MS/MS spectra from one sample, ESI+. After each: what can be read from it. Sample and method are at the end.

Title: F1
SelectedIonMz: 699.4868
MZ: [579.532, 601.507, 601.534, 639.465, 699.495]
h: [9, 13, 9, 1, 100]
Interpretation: Tentative composition C37H73NaO8P+. Retention 15.3 min.

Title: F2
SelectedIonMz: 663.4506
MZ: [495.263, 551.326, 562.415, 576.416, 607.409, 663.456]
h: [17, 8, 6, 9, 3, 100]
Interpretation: Tentatively Tris(2,4-di-tert-butylphenyl)phosphate, CC(C)(C)c1ccc(OP(=O)(Oc2ccc(C(C)(C)C)cc2C(C)(C)C)Oc2ccc(C(C)(C)C)cc2C(C)(C)C)c(C(C)(C)C)c1 (C42H63O4P, [M+H]+). (p = 0.65). Retention 17.3 min.
Ranked candidates for C42H63O4P [M+H]+: 0.65 Tris(2,4-di-tert-butylphenyl)phosphate, CC(C)(C)c1ccc(OP(=O)(Oc2ccc(C(C)(C)C)cc2C(C)(C)C)Oc2ccc(C(C)(C)C)cc2C(C)(C)C)c(C(C)(C)C)c1 | 0.35 other

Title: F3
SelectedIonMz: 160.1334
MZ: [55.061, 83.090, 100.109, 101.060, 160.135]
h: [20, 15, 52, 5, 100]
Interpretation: Mass differences fit C3H9N to 101.060. The ion is C8H18NO2+. Retention 17.8 min.

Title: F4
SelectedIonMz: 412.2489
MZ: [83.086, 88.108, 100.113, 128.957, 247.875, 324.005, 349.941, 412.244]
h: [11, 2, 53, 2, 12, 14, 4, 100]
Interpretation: Low-mass fragments fit 100.113 C6H14N+, 83.086 C6H11+. Tentative formulas, best first: C25H34NO4+, score 0.22. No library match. Retention 17.9 min.

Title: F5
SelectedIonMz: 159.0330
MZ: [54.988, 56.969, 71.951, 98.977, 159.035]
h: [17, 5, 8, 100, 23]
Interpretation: Likely inorganic or metal-containing ion. (p = 0.80). Retention 18.4 min.

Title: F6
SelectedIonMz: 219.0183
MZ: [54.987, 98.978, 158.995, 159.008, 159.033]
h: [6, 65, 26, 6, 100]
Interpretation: Tentative formulas, best first: C5H7N4O4S+, score 0.42. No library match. Retention 18.4 min.

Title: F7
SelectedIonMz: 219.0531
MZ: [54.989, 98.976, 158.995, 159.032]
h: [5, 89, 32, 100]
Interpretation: Likely metal adduct ion. (p = 0.60). Retention 18.8 min.

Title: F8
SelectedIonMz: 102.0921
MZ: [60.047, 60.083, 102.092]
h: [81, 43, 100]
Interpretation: Tentative composition C5H12NO+. Retention 19.8 min.

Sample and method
Sample origin: Rattus norvegicus
Study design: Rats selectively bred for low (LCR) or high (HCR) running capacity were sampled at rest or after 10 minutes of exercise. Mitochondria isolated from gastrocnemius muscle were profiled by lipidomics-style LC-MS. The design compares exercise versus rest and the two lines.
Sample metadata: method: positive mode; material: lipid standards; run type: standard
Dataset: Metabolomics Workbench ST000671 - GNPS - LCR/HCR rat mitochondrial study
